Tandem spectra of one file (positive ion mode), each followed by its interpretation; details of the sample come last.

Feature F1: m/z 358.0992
(196.046,93) = C6H14NO2S2+
(133.014,4)
(132.048,100) = C5H10NOS+
(130.032,19) = C5H8NOS+
(129.061,11)
(129.037,7) = C6H9OS+
(128.053,23) = C6H10NS+
(117.037,5) = C5H9OS+
(114.037,5) = C5H8NS+
(102.037,7) = C4H8NS+
(101.042,5) = C5H9S+
(98.060,8) = C5H8NO+
(89.042,8) = C4H9S+
(87.026,41) = C4H7S+
(85.029,9) = C4H5O2+
(85.011,6) = C4H5S+
(61.011,7) = C2H5S+
(55.055,7) = C4H7+
Interpretation: [M+H]+ of C12H23NO7S2; a weak lead is CS(=O)CCCCC(=NO)SC1OC(CO)C(O)C(O)C1O or something close to it. Observed at 454 s. Energy setting: 30.
Structure candidates for C12H23NO7S2 [M+H]+, most likely first: CS(=O)CCCCC(=NO)SC1OC(CO)C(O)C(O)C1O (0.40) | something else (0.60)

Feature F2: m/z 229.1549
(229.155,100) = C11H21N2O3+ precursor
(214.132,1)
(170.081,1) = C8H12NO3+ (C3H9N lost)
(142.086,9) = C7H12NO2+ (C4H9NO lost)
(124.076,1) = C7H10NO+
(114.055,1) = C5H8NO2+
(70.065,3) = C4H8N+ pyrrolinium (proline/pyrrolidine immonium)
(60.081,2) = C3H10N+ protonated trimethylamine
(58.065,1) = C3H8N+
Interpretation: [M]+ of C11H21N2O3, probably Tmap, CC(C(=O)N1CCCC1C(=O)[O-])[N+](C)(C)C. Observed at 450 s. Energy setting: 30.
Structure candidates for C11H20N2O3 [M]+, most likely first: Tmap, CC(C(=O)N1CCCC1C(=O)[O-])[N+](C)(C)C (0.71) | something else (0.29)

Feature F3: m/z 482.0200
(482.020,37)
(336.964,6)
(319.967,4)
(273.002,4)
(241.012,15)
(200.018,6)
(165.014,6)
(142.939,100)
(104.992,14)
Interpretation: Unknown. Observed at 454 s. Energy setting: 30.

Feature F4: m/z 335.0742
(335.074,100) = C11H20KO9+ precursor
(161.096,1)
(127.039,2) = C6H7O3+
(109.029,1) = C6H5O2+
(81.034,1) = C5H5O+
Interpretation: Likely formula C11H20O9 ([M+K]+, ion C11H20KO9+). Another ion of the same compound would help confirm this. Observed at 447 s. Energy setting: 30.

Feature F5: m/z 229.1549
(229.155,100) = C11H21N2O3+ precursor
(212.059,4)
(170.081,1) = C8H12NO3+ (C3H9N lost)
(142.087,7) = C7H12NO2+ (C4H9NO lost)
(124.076,1) = C7H10NO+
(70.065,2) = C4H8N+
(60.081,2) = C3H10N+
(58.065,1) = C3H8N+
Interpretation: [M]+ of C11H21N2O3; best candidate, uncertain: Tmap, CC(C(=O)N1CCCC1C(=O)[O-])[N+](C)(C)C. Class: Carboxylic acids and derivatives. Observed at 453 s. Energy setting: 30.
Structure candidates for C11H20N2O3 [M]+, most likely first: Tmap, CC(C(=O)N1CCCC1C(=O)[O-])[N+](C)(C)C (0.68) | something else (0.32)

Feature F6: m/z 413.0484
(413.048,100) = C18H14NaO10+ precursor
(369.058,10) = C17H14NaO8+ (CO2 lost)
(316.374,1)
(251.936,1)
(132.043,1)
(124.998,1)
Interpretation: Tentative composition C18H14NaO10+. A better scan would help confirm this. Observed at 447 s. Energy setting: 30.

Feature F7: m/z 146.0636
(146.064,34) = C6H12NOS+ precursor
(128.081,18)
(112.112,15)
(111.055,11)
(104.071,28)
(101.042,21) = C5H9S+ (CH3NO lost)
(98.060,16) = C5H8NO+ (CH4S lost)
(87.044,100)
(87.026,18) = C4H7S+ (C2H5NO lost)
(86.060,86) = C4H8NO+ (C2H4S lost)
(86.032,15)
(82.065,25) = C5H8N+ (CH4OS lost)
(81.033,6) = C5H5O+ (CH7NS lost)
(72.081,57) = C4H10N+ (C2H2OS lost)
(65.006,11) = CH5OS+ (C5H7N lost)
(61.011,25) = C2H5S+ (C4H7NO lost)
(60.056,28)
(55.055,25) = C4H7+ (C2H5NOS lost)
Interpretation: Tentative composition C6H12NOS+. The spectrum may be mixed. Observed at 448 s. Energy setting: 30.

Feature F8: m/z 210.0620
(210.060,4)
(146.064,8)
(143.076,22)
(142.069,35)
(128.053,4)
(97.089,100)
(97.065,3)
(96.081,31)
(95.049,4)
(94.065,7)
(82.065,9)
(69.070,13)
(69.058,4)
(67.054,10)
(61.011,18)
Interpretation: Formula candidates: C7H16NO2S2+ (97% of fragment height). If right, neutral C7H15NO2S2, [M+H]+. Under C7H16NO2S2+: fragments: 146.064 C6H12NOS+, 142.069 C7H12NS+, 128.053 C6H10NS+, 96.081 C6H10N+, 95.049 C6H7O+, 94.065 C6H8N+, 82.065 C5H8N+, 69.070 C5H9+, 67.054 C5H7+, 61.011 C2H5S+. Observed at 453 s. Energy setting: 30.

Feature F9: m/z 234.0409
(234.041,100) = C6H13NNaO5S+ precursor
(130.977,78) = C2H4NaO3S+
(126.053,11) = C4H9NNaO2+
Interpretation: Tentative composition C6H13NNaO5S+. Observed at 453 s. Energy setting: 30.
Structure candidates for C6H13NO5S [M+Na]+, most likely first: C[N+](C)(CCS(=O)(=O)O)CC(=O)[O-] (in silico) (0.15) | something else (0.85)

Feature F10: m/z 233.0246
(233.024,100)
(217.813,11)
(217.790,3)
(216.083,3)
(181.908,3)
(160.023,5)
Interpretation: Likely inorganic or metal-containing ion. Observed at 449 s. Energy setting: 30.

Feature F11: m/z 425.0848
(425.084,100) = C17H22KO10+ precursor
(325.039,1)
(314.063,1) = C13H14O9+•
(159.138,2) = C9H19O2+
(141.127,6) = C9H17O+
(81.876,1)
(71.049,2) = C4H7O+
(55.026,1)
Interpretation: [M+K]+ of C17H22O10; a weak lead is Sinapic acid O-glucoside, COc1cc(C=CC(=O)O)cc(OC)c1OC1OC(CO)C(O)C(O)C1O or something close to it. Another ion of the same compound would help confirm this. Observed at 450 s. Energy setting: 30.

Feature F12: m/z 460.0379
(380.081,100) = C12H23NNaO7S2+ (SO3 lost)
(218.028,76)
(200.018,5) = C6H11NNaOS2+
(184.040,7)
(168.045,10)
Interpretation: [M+Na]+ of C12H23NO10S3, probably Glucoraphanin, C[S+]([O-])CCCCC(=NOS(=O)(=O)O)SC1OC(CO)C(O)C(O)C1O. Class: Organooxygen compounds. Observed at 454 s. Energy setting: 30.
Structure candidates for C12H23NO10S3 [M+Na]+, most likely first: Glucoraphanin, C[S+]([O-])CCCCC(=NOS(=O)(=O)O)SC1OC(CO)C(O)C(O)C1O (0.82) | something else (0.18)

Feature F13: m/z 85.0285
(85.029,100) = C4H5O2+ precursor
(57.034,34) = C3H5O+ (CO lost)
(55.018,12) = C3H3O+ (CH2O lost)
Interpretation: Likely formula C4H4O2 ([M+H]+, ion C4H5O2+). Observed at 449 s. Energy setting: 30.
Structure candidates for C4H4O2 [M+H]+, most likely first: 2(5H)-Furanone, O=C1C=CCO1 (0.41) | 2H-oxete-2-carbaldehyde, O=CC1C=CO1 (0.06) | 3-methylideneoxirane-2-carbaldehyde, C=C1OC1C=O (0.04) | something else (0.49)

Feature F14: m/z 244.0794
(244.080,13) = C8H15NNaO6+ precursor
(216.895,3)
(203.053,100) = C6H12NaO6+ (C2H3N lost)
Interpretation: Tentative composition C8H15NNaO6+. Observed at 460 s. Energy setting: 30.

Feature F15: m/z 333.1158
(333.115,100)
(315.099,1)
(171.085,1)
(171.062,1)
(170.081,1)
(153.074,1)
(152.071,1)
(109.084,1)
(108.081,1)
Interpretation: Tentative composition C12H22NaO9+. A better scan would help confirm this. Observed at 450 s. Energy setting: 30.

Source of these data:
Organism: Arabidopsis thaliana
Mass spectrometer: Thermo Q Exactive HF hybrid Orbitrap
Sample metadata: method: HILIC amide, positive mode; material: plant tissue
Dataset: Arabidopsis Nit1 knockout metabolomics
